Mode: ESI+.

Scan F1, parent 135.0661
56.9654 8
66.0345 8 C4H4N+
67.0297 20 C3H3N2+
81.0452 7 C4H5N2+
91.0010 12
93.0451 22 C5H5N2+
94.0404 5 C4H4N3+
95.0607 5 C5H7N2+
108.0559 12 C5H6N3+
108.0684 4
108.0811 4
121.9567 7
122.9646 5
135.0666 100 C6H7N4+ precursor
Interpretation: Likely formula C6H6N4 ([M+H]+, ion C6H7N4+). tR 1315 s.
Structure candidates for C6H6N4 [M+H]+, most likely first: 0.26 6-Methylpurine, Cc1ncnc2nc[nH]c12; 0.09 2-methyl-8H-purine, Cc1ncc2c(n1)=NCN=2; 0.08 [1,2,4]triazolo[4,3-a]pyridin-3-amine, Nc1nnc2ccccn12; 0.57 none of these

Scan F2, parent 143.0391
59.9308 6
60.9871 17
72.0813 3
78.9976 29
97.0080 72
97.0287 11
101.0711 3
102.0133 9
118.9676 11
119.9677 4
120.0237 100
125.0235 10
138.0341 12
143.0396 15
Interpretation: No confident formula. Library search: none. tR 1320 s.

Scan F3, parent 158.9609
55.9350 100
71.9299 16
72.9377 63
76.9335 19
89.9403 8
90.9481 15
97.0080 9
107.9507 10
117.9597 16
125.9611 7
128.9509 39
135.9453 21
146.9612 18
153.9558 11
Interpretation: Reads as inorganic or metal-containing ion. tR 1322 s.

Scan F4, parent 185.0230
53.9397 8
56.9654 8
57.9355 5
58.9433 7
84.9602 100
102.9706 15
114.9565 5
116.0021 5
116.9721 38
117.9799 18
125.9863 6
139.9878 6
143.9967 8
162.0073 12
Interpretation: Reads as inorganic or metal-containing ion. tR 1324 s.

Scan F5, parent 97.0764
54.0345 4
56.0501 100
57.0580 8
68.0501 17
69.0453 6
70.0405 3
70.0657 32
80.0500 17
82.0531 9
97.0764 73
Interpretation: Precursor loses NH3 to 80.0500, HCN to 70.0657. Small ions: 80.0500 C5H6N+, 70.0657 C4H8N+, 69.0453 C3H5N2+, 68.0501 C4H6N+, 56.0501 C3H6N+. Often a marker: 70.0657 (proline immonium); isomers are possible. No confident formula. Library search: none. tR 1325 s.

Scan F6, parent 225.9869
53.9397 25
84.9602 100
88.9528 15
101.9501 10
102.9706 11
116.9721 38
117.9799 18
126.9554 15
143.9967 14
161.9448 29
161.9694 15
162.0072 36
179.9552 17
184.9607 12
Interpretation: Reads as inorganic or metal-containing ion. tR 1325 s.

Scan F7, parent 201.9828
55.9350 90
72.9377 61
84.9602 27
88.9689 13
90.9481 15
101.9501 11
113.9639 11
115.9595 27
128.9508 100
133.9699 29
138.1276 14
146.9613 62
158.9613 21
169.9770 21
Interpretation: Reads as inorganic or metal-containing ion. tR 1326 s.

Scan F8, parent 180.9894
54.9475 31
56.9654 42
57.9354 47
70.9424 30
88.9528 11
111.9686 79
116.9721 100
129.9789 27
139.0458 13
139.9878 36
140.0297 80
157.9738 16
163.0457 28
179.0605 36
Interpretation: Reads as inorganic or metal-containing ion. tR 1326 s.

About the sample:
Sample origin: Arabidopsis thaliana
Mass spectrometer: Q Exactive
Study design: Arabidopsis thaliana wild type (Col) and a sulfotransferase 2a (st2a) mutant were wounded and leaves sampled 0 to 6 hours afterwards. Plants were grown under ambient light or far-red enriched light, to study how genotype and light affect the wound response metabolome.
Setting: far-red enriched light
Extract: methanol-water (1:1)
Material: leaves
Treatment: wounding
Method: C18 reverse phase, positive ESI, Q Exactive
Time: 0 h after wounding
Genotype: sulfotransferase 2a mutant
Title: Athaliana WT mutant 0-6h positive mode
